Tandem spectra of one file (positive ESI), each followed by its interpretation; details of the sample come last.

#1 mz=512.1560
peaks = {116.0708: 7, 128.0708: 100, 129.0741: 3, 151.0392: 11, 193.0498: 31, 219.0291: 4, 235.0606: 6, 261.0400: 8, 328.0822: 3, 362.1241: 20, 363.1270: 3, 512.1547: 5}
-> Tentative formulas, best first: C26H26NO10+ (94% of fragment height). If C26H26NO10+: fragments: 362.1241 C18H20NO7+, 261.0400 C13H9O6+, 235.0606 C12H11O5+, 193.0498 C10H9O4+, 151.0392 C8H7O3+, 128.0708 C6H10NO2+, 116.0708 C5H10NO2+. RT 163 s.

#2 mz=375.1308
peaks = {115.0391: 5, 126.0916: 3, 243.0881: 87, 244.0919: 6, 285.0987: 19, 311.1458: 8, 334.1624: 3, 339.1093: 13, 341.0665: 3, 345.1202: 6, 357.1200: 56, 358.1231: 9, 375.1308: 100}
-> Ion formula probably C17H19N4O6+. Confidence 0.70. RT 148 s.
Structure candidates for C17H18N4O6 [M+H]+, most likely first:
- 0.33 Vitamin B2 aldehyde, Cc1cc2nc3c(=O)[nH]c(=O)nc-3n(CC(O)C(O)C(O)C=O)c2cc1C
- 0.13 Cc1cc2nc3c(=O)[nH]c(=O)nc-3n(CC3OC(O)C(O)C3O)c2cc1C
- 0.54 something else
Peak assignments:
- 115.0391: C5H7O3+
- 243.0881: C12H11N4O2+
- 285.0987: C14H13N4O3+ (C3H6O3 lost)
- 339.1093: C17H15N4O4+ (2 H2O lost)
- 345.1202: C16H17N4O5+ (CH2O lost)
- 357.1200: C17H17N4O5+ (H2O lost)
- 375.1308: C17H19N4O6+ (precursor)

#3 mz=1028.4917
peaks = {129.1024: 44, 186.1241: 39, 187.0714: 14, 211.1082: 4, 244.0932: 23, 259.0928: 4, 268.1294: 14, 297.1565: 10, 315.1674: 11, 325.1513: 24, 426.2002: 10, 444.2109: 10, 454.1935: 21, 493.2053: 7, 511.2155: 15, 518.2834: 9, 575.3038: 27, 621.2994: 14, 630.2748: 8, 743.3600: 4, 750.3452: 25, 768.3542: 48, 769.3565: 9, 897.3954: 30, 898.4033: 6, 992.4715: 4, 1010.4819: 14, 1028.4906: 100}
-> Neutral losses: H2O to 1010.4819. Fragments with one fitting formula: 129.1024 C6H13N2O+. RT 158 s.

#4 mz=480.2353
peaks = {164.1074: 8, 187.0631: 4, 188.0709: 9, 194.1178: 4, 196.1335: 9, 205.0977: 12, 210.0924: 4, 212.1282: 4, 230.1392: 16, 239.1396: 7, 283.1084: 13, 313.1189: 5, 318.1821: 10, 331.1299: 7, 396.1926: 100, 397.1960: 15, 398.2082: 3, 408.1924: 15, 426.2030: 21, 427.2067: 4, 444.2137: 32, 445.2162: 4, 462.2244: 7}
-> Neutral losses: 2 H2O to 444.2137, 3 H2O to 426.2030, C6H10O5 to 318.1821. Fragments with one fitting formula: 164.1074 C10H14NO+. Tentative formulas, best first: C23H34N3O8+ (89% of fragment height). RT 148 s.

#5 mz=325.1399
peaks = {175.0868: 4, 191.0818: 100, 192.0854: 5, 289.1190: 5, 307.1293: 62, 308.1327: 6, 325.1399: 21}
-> Likely Quinoxalinedione + 2Methyl +, Cc1cc2[nH]c(=O)c(=O)n(CC(O)C(O)C(O)CO)c2cc1C (C15H20N2O6, [M+H]+). Class: Diazanaphthalenes. Confidence 0.82. RT 134 s.
Structure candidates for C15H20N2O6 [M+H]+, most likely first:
- 0.82 Quinoxalinedione + 2Methyl +, Cc1cc2[nH]c(=O)c(=O)n(CC(O)C(O)C(O)CO)c2cc1C
- 0.18 something else
Peak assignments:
- 175.0868: C10H11N2O+
- 191.0818: C10H11N2O2+ from *n1c(=O)c(=O)[nH]c2cc(C)c(C)cc21
- 289.1190: C15H17N2O4+ (2 H2O lost)
- 307.1293: C15H19N2O5+ (H2O lost)
- 325.1399: C15H21N2O6+ (precursor)

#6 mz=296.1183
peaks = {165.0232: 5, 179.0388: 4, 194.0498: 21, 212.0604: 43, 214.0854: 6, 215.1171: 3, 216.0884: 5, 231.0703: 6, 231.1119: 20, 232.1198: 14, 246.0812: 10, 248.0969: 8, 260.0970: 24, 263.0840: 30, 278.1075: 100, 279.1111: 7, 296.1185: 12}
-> Ion formula probably C12H18N5O2S+. Confidence 0.81. RT 143 s.
Peak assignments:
- 165.0232: C6H5N4S+
- 179.0388: C7H7N4S+
- 194.0498: C7H8N5S+
- 212.0604: C7H10N5OS+ (C5H8O lost)
- 216.0884: C10H10N5O+ (C2H8OS lost)
- 231.0703: C11H11N4S+ (CH7NO2 lost)
- 231.1119: C11H13N5O+•
- 232.1198: C11H14N5O+ (CH4OS lost)
- 246.0812: C11H12N5S+ (CH6O2 lost)
- 248.0969: C11H14N5S+ (CH4O2 lost)
- 260.0970: C12H14N5S+ (2 H2O lost)
- 263.0840: C11H13N5OS+•
- 278.1075: C12H16N5OS+ (H2O lost)
- 296.1185: C12H18N5O2S+ (precursor)

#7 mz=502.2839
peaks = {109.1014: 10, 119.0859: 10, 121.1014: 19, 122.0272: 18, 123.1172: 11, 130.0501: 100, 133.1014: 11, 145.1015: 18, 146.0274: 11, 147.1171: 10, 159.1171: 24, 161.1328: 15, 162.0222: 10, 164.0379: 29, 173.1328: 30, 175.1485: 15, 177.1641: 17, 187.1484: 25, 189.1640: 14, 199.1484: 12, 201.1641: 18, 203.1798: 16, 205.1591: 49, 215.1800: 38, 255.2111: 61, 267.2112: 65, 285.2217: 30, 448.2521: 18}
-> Ion formula probably C25H44NO7S+. Confidence 0.60. RT 247 s.
Peak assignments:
- 109.1014: C8H13+
- 119.0859: C9H11+
- 121.1014: C9H13+
- 122.0272: C3H8NO2S+
- 123.1172: C9H15+
- 130.0501: C5H8NO3+
- 133.1014: C10H13+
- 145.1015: C11H13+
- 146.0274: C5H8NO2S+
- 147.1171: C11H15+
- 159.1171: C12H15+
- 161.1328: C12H17+
- 162.0222: C5H8NO3S+
- 164.0379: C5H10NO3S+
- 173.1328: C13H17+
- 175.1485: C13H19+
- 177.1641: C13H21+
- 187.1484: C14H19+
- 189.1640: C14H21+
- 199.1484: C15H19+
- 201.1641: C15H21+
- 203.1798: C15H23+
- 205.1591: C14H21O+
- 215.1800: C16H23+
- 255.2111: C19H27+
- 267.2112: C20H27+
- 285.2217: C20H29O+
- 448.2521: C25H38NO4S+ (3 H2O lost)

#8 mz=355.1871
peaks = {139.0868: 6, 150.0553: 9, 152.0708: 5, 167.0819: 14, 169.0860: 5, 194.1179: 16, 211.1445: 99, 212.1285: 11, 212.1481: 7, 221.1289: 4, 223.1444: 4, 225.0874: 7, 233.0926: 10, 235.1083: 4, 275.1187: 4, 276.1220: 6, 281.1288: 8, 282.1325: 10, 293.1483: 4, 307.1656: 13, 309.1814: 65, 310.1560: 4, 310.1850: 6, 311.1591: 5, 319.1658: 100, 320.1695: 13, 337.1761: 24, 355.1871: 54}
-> Likely formula C17H26N2O6 ([M+H]+, ion C17H27N2O6+). Confidence 0.82. RT 141 s.
Structure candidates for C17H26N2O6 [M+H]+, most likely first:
- 0.43 CC(C)CC1C(=O)N2CCCC2C2(O)OC(C(=O)O)(C(C)C)C(=O)N12
- 0.03 CC(C)(CO)C(O)C(=O)NCCC(=O)NCCc1ccc(O)c(O)c1
- 0.54 something else
Peak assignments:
- 139.0868: C7H11N2O+
- 150.0553: C8H8NO2+
- 152.0708: C8H10NO2+
- 167.0819: C8H11N2O2+
- 169.0860: C9H13O3+
- 194.1179: C11H16NO2+
- 211.1445: C11H19N2O2+
- 212.1285: C11H18NO3+
- 221.1289: C12H17N2O2+
- 223.1444: C12H19N2O2+
- 225.0874: C10H13N2O4+
- 235.1083: C12H15N2O3+
- 276.1220: C15H18NO4+ (C2H9NO2 lost)
- 282.1325: C14H20NO5+ (C3H7NO lost)
- 307.1656: C16H23N2O4+ (CH4O2 lost)
- 309.1814: C16H25N2O4+ (CH2O2 lost)
- 311.1591: C15H23N2O5+ (C2H4O lost)
- 319.1658: C17H23N2O4+ (2 H2O lost)
- 337.1761: C17H25N2O5+ (H2O lost)
- 355.1871: C17H27N2O6+ (precursor)

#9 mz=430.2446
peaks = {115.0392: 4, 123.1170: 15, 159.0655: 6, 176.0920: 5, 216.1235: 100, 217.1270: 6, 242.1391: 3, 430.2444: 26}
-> Likely COC(=O)CCC(=O)OCCN1C(C)(C)CC(OC(=O)CCC(=O)OC)CC1(C)C (C21H35NO8, [M+H]+). Confidence 0.78. RT 179 s.
Structure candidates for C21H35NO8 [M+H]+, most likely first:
- 0.78 COC(=O)CCC(=O)OCCN1C(C)(C)CC(OC(=O)CCC(=O)OC)CC1(C)C
- 0.22 something else
Peak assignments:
- 123.1170: C9H15+
- 159.0655: C7H11O4+ from *CCOC(=O)CCC(=O)OC
- 176.0920: C7H14NO4+
- 216.1235: C10H18NO4+
- 430.2444: C21H36NO8+ (precursor)

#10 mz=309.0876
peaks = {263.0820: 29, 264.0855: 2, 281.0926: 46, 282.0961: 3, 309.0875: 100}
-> Likely Flazin, O=C(O)c1cc2c([nH]c3ccccc32)c(-c2ccc(CO)o2)n1 (C17H12N2O4, [M+H]+). Confidence 0.76. RT 241 s.
Structure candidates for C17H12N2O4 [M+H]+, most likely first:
- 0.76 Flazin, O=C(O)c1cc2c([nH]c3ccccc32)c(-c2ccc(CO)o2)n1
- 0.24 something else
Peak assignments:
- 263.0820: C16H11N2O2+ (CH2O2 lost)
- 281.0926: C16H13N2O3+ (CO lost)
- 309.0875: C17H13N2O4+ (precursor)

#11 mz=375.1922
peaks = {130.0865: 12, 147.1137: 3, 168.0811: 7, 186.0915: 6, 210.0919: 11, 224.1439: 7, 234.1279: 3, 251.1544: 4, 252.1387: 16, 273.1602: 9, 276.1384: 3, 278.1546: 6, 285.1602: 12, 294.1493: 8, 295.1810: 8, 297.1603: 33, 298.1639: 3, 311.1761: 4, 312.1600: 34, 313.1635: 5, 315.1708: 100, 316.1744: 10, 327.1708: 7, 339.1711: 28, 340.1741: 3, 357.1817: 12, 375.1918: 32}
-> Likely formula C20H26N2O5 ([M+H]+, ion C20H27N2O5+). Confidence 0.85. RT 155 s.
Peak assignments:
- 130.0865: C6H12NO2+
- 168.0811: C12H10N+
- 186.0915: C12H12NO+
- 210.0919: C14H12NO+
- 224.1439: C16H18N+
- 251.1544: C17H19N2+
- 252.1387: C17H18NO+
- 273.1602: C16H21N2O2+
- 278.1546: C19H20NO+ (CH7NO4 lost)
- 285.1602: C17H21N2O2+ (C3H6O3 lost)
- 294.1493: C19H20NO2+ (CH7NO3 lost)
- 295.1810: C19H23N2O+ (CH4O4 lost)
- 297.1603: C18H21N2O2+ (C2H6O3 lost)
- 311.1761: C19H23N2O2+ (CH2O2 + H2O lost)
- 312.1600: C19H22NO3+ (CH5NO2 lost)
- 315.1708: C18H23N2O3+ (C2H4O2 lost)
- 327.1708: C19H23N2O3+ (CH4O2 lost)
- 339.1711: C20H23N2O3+ (2 H2O lost)
- 357.1817: C20H25N2O4+ (H2O lost)
- 375.1918: C20H27N2O5+ (precursor)

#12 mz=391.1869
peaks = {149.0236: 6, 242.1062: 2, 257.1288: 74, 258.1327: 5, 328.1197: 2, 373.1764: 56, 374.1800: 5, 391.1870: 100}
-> Likely formula C20H26N2O6 ([M+H]+, ion C20H27N2O6+). Confidence 0.74. RT 244 s.
Peak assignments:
- 149.0236: C8H5O3+
- 257.1288: C15H17N2O2+
- 373.1764: C20H25N2O5+ (H2O lost)
- 391.1870: C20H27N2O6+ (precursor)

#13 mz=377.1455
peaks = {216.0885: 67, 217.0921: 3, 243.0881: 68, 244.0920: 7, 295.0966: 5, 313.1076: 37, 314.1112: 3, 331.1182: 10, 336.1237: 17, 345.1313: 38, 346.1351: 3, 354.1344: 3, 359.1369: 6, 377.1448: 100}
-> Tentatively Riboflavin, Cc1cc2nc3c(=O)[nH]c(=O)nc-3n(CC(O)C(O)C(O)CO)c2cc1C or a related isomer (C17H20N4O6, [M+H]+). Class: Pteridines and derivatives. Confidence 0.66. RT 146 s.
Structure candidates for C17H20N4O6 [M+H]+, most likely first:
- 0.45 Riboflavin, Cc1cc2nc3c(=O)[nH]c(=O)nc-3n(CC(O)C(O)C(O)CO)c2cc1C
- 0.09 Cc1cc2nc(-c3nnco3)c(=O)n(CC(O)C(O)C(O)CO)c2cc1C
- 0.07 Cc1cccc2c1nc1c(=O)n(C)c(=O)nc-1n2CC(O)C(O)C(O)CO
- 0.06 Cc1cc2nc3[nH]c(=O)n(CC(O)C(O)C(O)CO)c(=O)c3nc2cc1C
- 0.03 Cc1cc(CC(O)C(O)C(O)CO)c2nc3[nH]c(=O)[nH]c(=O)c3nc2c1C
- 0.30 something else
Peak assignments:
- 216.0885: C12H12N2O2+•
- 243.0881: C12H11N4O2+
- 331.1182: C16H17N3O5+•
- 359.1369: C17H19N4O5+ (H2O lost)
- 377.1448: C17H21N4O6+ (precursor)

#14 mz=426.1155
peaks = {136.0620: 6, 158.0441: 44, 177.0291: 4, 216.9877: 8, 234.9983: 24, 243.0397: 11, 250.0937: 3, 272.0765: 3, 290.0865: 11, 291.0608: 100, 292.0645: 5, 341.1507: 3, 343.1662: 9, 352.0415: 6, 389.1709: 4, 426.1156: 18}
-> Composition C14H22N5NaO7P+; not identified further. RT 108 s.

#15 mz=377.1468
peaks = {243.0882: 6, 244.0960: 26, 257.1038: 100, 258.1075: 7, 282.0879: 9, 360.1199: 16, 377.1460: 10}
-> Likely Riboflavin, Cc1cc2nc3c(=O)[nH]c(=O)nc-3n(CC(O)C(O)C(O)CO)c2cc1C (C17H20N4O6, [M+H]+). Confidence 0.81. RT 178 s.
Structure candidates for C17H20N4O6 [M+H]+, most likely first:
- 0.81 Riboflavin, Cc1cc2nc3c(=O)[nH]c(=O)nc-3n(CC(O)C(O)C(O)CO)c2cc1C
- 0.19 something else
Peak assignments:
- 243.0882: C12H11N4O2+ from *n1c2nc(=O)[nH]c(=O)c-2nc2cc(C)c(C)cc21
- 244.0960: C14H14NO3+
- 257.1038: C13H13N4O2+ from *Cn1c2nc(=O)[nH]c(=O)c-2nc2cc(C)c(C)cc21
- 282.0879: C15H12N3O3+ (C2H9NO3 lost)
- 360.1199: C17H18N3O6+ (NH3 lost)
- 377.1460: C17H21N4O6+ (precursor)

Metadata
Species: Streptomyces sp.
MS platform: Q Exactive
Material: culture extract
Extract: methanol
Medium: ISP-2 agar
Time: 14 days
Method: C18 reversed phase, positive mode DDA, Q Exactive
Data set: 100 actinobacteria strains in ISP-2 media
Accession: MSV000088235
